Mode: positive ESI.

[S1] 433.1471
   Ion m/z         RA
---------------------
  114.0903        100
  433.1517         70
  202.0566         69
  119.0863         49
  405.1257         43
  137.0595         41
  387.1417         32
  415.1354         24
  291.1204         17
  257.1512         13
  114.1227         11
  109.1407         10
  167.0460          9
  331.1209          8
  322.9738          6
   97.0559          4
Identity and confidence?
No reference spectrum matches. No confident formula. Neutral losses: H2O to 415.1354, CH2O2 to 387.1417. Retention time: 4.8 min.

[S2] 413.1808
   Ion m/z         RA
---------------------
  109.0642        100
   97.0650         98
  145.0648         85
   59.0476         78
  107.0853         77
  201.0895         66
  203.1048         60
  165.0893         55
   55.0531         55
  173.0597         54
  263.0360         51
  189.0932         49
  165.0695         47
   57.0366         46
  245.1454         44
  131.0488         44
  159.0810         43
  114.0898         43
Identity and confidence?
Best ion formula, uncertain: C20H29O9+. Retention time: 4.8 min.

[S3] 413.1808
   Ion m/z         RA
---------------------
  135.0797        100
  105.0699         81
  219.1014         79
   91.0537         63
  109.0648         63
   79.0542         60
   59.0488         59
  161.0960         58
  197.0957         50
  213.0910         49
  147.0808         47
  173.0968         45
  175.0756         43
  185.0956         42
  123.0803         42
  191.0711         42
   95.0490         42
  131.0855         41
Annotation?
Best ion formula, uncertain: C20H29O9+. Estimated probability 0.84. Retention time: 4.4 min.
Assigned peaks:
  219.1014 C13H15O3+
  213.0910 C14H13O2+
  197.0957 C14H13O+
  185.0956 C13H13O+
  175.0756 C11H11O2+
  173.0968 C12H13O+
  161.0960 C11H13O+
  147.0808 C10H11O+
  135.0797 C9H11O+
  131.0855 C10H11+
  123.0803 C8H11O+
  109.0648 C7H9O+
  105.0699 C8H9+
  95.0490 C6H7O+
  91.0537 C7H7+
  79.0542 C6H7+
  59.0488 C3H7O+

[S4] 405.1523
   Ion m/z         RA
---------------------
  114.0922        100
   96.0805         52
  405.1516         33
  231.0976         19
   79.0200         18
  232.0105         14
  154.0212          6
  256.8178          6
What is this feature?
Best ion formula, uncertain: C19H26NaO8+. This ion alone may not settle the call. Much of the strong signal is not assigned to this ion. Retention time: 4.4 min.

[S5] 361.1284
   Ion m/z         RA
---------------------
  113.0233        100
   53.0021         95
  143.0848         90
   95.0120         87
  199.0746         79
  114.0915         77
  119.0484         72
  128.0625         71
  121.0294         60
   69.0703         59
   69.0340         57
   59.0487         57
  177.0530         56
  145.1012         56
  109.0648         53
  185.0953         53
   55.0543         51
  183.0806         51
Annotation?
C19H21O7+; most likely C19H20O7 as [M+H]+. No structure assigned. A better scan would help confirm this. Estimated probability 0.78. Retention time: 4.7 min.
Structure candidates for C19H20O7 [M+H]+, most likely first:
  Vernodalin, C=CC12COC(=O)C(=C)C1C1OC(=O)C(=C)C1C(OC(=O)C(=C)CO)C2 (0.16)
  Elephantopin, C=C(C)C(=O)OC1CC2=CC(CC3(C)OC3C3OC(=O)C(=C)C13)OC2=O (0.08)
  Goyazensolide, C=C(C)C(=O)OC1CC2(C)OC(=CC2=O)C(CO)=CC2OC(=O)C(=C)C21 (0.06)
  something else (0.70)
Assigned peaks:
  199.0746 C13H11O2+
  185.0953 C13H13O+
  183.0806 C13H11O+
  145.1012 C11H13+
  143.0848 C11H11+
  128.0625 C10H8+•
  119.0484 C8H7O+
  113.0233 C5H5O3+
  109.0648 C7H9O+
  95.0120 C5H3O2+
  69.0703 C5H9+
  69.0340 C4H5O+
  59.0487 C3H7O+
  55.0543 C4H7+
  53.0021 C3HO+

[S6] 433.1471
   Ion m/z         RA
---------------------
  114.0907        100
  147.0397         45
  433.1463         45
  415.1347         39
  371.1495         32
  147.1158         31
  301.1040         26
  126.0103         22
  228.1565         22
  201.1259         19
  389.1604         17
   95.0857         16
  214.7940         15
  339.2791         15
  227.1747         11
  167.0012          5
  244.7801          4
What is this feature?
Ion formula C20H26NaO9+; adduct and structure open. This ion alone may not settle the call. Retention time: 4.7 min.

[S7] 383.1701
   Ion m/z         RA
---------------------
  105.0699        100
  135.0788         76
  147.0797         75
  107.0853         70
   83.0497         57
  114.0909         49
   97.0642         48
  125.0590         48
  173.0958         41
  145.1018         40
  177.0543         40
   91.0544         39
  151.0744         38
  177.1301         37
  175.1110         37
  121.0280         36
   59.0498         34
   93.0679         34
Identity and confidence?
C19H27O8+; most likely C19H26O8 as [M+H]+. No structure assigned. Estimated probability 0.75. Retention time: 4.7 min.
Assigned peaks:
  177.0543 C10H9O3+
  175.1110 C12H15O+
  173.0958 C12H13O+
  151.0744 C9H11O2+
  147.0797 C10H11O+
  145.1018 C11H13+
  125.0590 C7H9O2+
  121.0280 C7H5O2+
  107.0853 C8H11+
  105.0699 C8H9+
  97.0642 C6H9O+
  91.0544 C7H7+
  83.0497 C5H7O+
  59.0498 C3H7O+

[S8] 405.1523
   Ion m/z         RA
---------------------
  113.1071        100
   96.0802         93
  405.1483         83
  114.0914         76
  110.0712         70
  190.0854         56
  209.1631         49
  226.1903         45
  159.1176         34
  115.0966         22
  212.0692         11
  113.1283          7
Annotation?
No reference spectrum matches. No confident formula. Fragments with one fitting formula: 114.0914 C6H12NO+, 113.1071 C6H13N2+, 110.0712 C5H8N3+, 96.0802 C6H10N+. Often a marker: 110.0712 (histidine immonium); isomers are possible. Retention time: 4.6 min.

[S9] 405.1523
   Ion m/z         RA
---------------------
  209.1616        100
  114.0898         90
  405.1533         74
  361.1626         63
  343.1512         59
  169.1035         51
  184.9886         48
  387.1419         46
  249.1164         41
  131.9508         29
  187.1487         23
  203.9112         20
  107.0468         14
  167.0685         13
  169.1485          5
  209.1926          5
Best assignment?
Best ion formula, uncertain: C19H26NaO8+. Retention time: 4.4 min.

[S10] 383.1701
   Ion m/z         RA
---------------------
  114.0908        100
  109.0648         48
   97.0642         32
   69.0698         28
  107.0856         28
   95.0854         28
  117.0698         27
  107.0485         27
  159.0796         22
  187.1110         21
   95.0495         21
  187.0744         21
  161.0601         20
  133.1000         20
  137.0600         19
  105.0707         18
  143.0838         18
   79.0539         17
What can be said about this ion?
C19H27O8+; most likely C19H26O8 as [M+H]+. No structure assigned. Estimated probability 0.74. Retention time: 4.5 min.
Assigned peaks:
  187.1110 C13H15O+
  187.0744 C12H11O2+
  161.0601 C10H9O2+
  159.0796 C11H11O+
  137.0600 C8H9O2+
  117.0698 C9H9+
  109.0648 C7H9O+
  107.0856 C8H11+
  107.0485 C7H7O+
  105.0707 C8H9+
  97.0642 C6H9O+
  95.0854 C7H11+
  95.0495 C6H7O+
  79.0539 C6H7+
  69.0698 C5H9+

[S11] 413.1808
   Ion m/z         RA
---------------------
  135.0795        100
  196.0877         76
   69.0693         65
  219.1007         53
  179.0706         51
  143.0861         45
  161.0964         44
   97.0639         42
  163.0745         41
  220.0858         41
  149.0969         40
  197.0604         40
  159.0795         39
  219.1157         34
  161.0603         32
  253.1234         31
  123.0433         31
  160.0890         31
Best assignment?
Best ion formula, uncertain: C20H29O9+. Estimated probability 0.61. Retention time: 4.5 min.
Assigned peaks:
  219.1157 C17H15+
  219.1007 C13H15O3+
  197.0604 C13H9O2+
  196.0877 C14H12O+•
  179.0706 C10H11O3+
  163.0745 C10H11O2+
  161.0964 C11H13O+
  161.0603 C10H9O2+
  160.0890 C11H12O+•
  159.0795 C11H11O+
  143.0861 C11H11+
  135.0795 C9H11O+
  123.0433 C7H7O2+
  97.0639 C6H9O+
  69.0693 C5H9+

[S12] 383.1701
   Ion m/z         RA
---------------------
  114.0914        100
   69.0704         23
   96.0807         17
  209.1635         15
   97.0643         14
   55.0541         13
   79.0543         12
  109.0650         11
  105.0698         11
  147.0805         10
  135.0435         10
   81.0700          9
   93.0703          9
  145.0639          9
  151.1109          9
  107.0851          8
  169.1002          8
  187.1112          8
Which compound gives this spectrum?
C19H27O8+; most likely C19H26O8 as [M+H]+. No structure assigned. Much of the strong signal is not assigned to this ion. Retention time: 4.4 min.

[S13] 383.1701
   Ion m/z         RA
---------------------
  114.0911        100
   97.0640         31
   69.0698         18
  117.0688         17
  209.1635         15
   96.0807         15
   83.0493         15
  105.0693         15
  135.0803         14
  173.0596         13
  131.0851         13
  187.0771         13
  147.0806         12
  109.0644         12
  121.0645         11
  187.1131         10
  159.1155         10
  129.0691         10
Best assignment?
C19H27O8+; most likely C19H26O8 as [M+H]+. No structure assigned. Estimated probability 0.73. Retention time: 4.4 min.
Structure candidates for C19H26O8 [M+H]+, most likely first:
  CC(=O)OCC12CCC3(C)OC3C1OC1C(O)C(OC(C)=O)C2(C)C12CO2 (0.18)
  something else (0.82)
Assigned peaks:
  173.0596 C11H9O2+
  147.0806 C10H11O+
  135.0803 C9H11O+
  131.0851 C10H11+
  129.0691 C10H9+
  121.0645 C8H9O+
  117.0688 C9H9+
  109.0644 C7H9O+
  105.0693 C8H9+
  97.0640 C6H9O+
  83.0493 C5H7O+
  69.0698 C5H9+

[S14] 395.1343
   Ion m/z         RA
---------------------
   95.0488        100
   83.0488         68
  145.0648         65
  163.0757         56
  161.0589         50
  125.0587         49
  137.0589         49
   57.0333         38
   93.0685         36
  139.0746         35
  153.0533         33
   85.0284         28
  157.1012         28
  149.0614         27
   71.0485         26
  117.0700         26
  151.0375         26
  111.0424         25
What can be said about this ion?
Best ion formula, uncertain: C19H23O9+. Estimated probability 0.81. Retention time: 4.8 min.
Assigned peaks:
  163.0757 C10H11O2+
  161.0589 C10H9O2+
  157.1012 C12H13+
  145.0648 C10H9O+
  139.0746 C8H11O2+
  137.0589 C8H9O2+
  125.0587 C7H9O2+
  117.0700 C9H9+
  95.0488 C6H7O+
  85.0284 C4H5O2+
  83.0488 C5H7O+
  71.0485 C4H7O+
  57.0333 C3H5O+

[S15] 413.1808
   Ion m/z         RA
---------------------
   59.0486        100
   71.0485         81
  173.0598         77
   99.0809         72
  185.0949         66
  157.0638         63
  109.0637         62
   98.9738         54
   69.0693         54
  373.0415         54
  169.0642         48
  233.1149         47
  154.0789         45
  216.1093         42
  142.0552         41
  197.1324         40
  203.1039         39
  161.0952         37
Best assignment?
Best ion formula, uncertain: C20H29O9+. Estimated probability 0.62. Retention time: 4.7 min.
Assigned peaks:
  197.1324 C15H17+
  185.0949 C13H13O+
  173.0598 C11H9O2+
  169.0642 C12H9O+
  161.0952 C11H13O+
  157.0638 C11H9O+
  109.0637 C7H9O+
  99.0809 C6H11O+
  71.0485 C4H7O+
  69.0693 C5H9+
  59.0486 C3H7O+

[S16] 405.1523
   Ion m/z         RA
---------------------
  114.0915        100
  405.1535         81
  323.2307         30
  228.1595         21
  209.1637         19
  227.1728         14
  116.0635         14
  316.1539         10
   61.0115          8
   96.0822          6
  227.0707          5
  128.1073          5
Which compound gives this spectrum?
Ion formula C19H26NaO8+; adduct and structure open. This ion alone may not settle the call. Much of the strong signal is not assigned to this ion. Retention time: 4.6 min.

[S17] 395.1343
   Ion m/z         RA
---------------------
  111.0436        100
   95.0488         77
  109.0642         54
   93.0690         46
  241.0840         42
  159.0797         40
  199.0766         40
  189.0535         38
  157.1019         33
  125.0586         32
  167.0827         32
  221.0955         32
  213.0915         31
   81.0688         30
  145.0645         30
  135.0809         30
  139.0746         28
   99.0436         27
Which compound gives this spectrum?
Best ion formula, uncertain: C19H23O9+. Estimated probability 0.81. Retention time: 4.8 min.
Assigned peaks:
  221.0955 C16H13O+
  213.0915 C14H13O2+
  189.0535 C11H9O3+
  159.0797 C11H11O+
  157.1019 C12H13+
  145.0645 C10H9O+
  139.0746 C8H11O2+
  135.0809 C9H11O+
  125.0586 C7H9O2+
  111.0436 C6H7O2+
  109.0642 C7H9O+
  99.0436 C5H7O2+
  95.0488 C6H7O+
  93.0690 C7H9+
  81.0688 C6H9+

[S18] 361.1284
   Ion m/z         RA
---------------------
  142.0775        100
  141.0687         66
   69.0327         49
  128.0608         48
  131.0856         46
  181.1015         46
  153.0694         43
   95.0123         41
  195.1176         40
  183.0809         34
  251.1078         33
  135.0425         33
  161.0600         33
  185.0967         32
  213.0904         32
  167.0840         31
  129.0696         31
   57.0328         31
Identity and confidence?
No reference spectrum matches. No confident formula. Neutral losses: C6H8O6 to 185.0967. Fragments with one fitting formula: 131.0856 C10H11+, 129.0696 C10H9+, 95.0123 C5H3O2+, 57.0328 C3H5O+. Retention time: 4.7 min.

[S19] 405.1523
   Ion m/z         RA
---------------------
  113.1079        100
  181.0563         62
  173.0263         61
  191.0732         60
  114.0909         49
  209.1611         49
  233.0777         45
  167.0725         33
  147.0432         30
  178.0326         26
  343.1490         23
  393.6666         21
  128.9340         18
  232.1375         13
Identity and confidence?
Best ion formula, uncertain: C19H26NaO8+. This ion alone may not settle the call. Much of the strong signal is not assigned to this ion. Retention time: 4.6 min.

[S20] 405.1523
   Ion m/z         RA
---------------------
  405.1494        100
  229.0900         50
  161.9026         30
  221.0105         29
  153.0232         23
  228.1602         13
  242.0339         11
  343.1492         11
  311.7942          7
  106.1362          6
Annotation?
Best ion formula, uncertain: C19H26NaO8+. A better scan would help confirm this. Retention time: 4.5 min.

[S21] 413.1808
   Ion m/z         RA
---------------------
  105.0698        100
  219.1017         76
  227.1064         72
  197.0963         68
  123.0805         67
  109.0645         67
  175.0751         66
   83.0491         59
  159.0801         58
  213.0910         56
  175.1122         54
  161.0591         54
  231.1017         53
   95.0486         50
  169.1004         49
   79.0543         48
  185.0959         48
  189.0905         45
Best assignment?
Best ion formula, uncertain: C20H29O9+. Estimated probability 0.90. Retention time: 4.4 min.
Assigned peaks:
  231.1017 C14H15O3+
  227.1064 C15H15O2+
  219.1017 C13H15O3+
  213.0910 C14H13O2+
  197.0963 C14H13O+
  189.0905 C12H13O2+
  185.0959 C13H13O+
  175.1122 C12H15O+
  175.0751 C11H11O2+
  169.1004 C13H13+
  161.0591 C10H9O2+
  159.0801 C11H11O+
  123.0805 C8H11O+
  109.0645 C7H9O+
  105.0698 C8H9+
  95.0486 C6H7O+
  83.0491 C5H7O+
  79.0543 C6H7+

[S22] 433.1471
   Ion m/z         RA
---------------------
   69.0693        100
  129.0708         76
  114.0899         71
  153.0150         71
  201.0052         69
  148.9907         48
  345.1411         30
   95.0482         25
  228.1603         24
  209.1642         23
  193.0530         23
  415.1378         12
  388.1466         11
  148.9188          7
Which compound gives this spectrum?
Ion formula C20H26NaO9+; adduct and structure open. This ion alone may not settle the call. Retention time: 4.7 min.

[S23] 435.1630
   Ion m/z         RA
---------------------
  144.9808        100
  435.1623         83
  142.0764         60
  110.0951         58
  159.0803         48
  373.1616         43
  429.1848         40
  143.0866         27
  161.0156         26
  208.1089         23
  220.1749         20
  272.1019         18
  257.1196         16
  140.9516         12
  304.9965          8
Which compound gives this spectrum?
Best ion formula, uncertain: C20H28NaO9+. This ion alone may not settle the call. Retention time: 4.5 min.

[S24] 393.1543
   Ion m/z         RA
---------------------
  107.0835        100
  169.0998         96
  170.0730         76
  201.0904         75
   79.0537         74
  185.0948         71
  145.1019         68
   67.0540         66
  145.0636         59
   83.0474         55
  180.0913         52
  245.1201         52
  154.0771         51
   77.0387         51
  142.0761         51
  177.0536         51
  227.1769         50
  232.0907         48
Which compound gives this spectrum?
Best ion formula, uncertain: C20H25O8+. Retention time: 4.8 min.

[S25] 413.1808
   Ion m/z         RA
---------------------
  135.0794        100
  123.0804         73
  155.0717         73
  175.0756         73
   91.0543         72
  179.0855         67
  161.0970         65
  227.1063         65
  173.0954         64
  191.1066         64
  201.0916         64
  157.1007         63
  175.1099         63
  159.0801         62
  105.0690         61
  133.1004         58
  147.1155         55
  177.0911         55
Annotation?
Best ion formula, uncertain: C20H29O9+. Estimated probability 0.61. Retention time: 4.4 min.
Assigned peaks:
  227.1063 C15H15O2+
  201.0916 C13H13O2+
  191.1066 C12H15O2+
  179.0855 C14H11+
  177.0911 C11H13O2+
  175.0756 C11H11O2+
  173.0954 C12H13O+
  159.0801 C11H11O+
  157.1007 C12H13+
  135.0794 C9H11O+
  133.1004 C10H13+
  123.0804 C8H11O+
  105.0690 C8H9+
  91.0543 C7H7+

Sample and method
Species: Austrobuxus carunculatus
Preparation in this study: Fruit extracted with ethyl acetate; Agilent 6540 Q-TOF LC-MS/MS, DDA, positive ionisation.
Material: fruit
Extract: ethyl acetate
Method: Agilent 6540 Q-TOF, DDA, positive mode
Data set: Austrobuxus carunculatus submission
Tags: Plant, Austrobuxus, Natural Product, Picrodendraceae
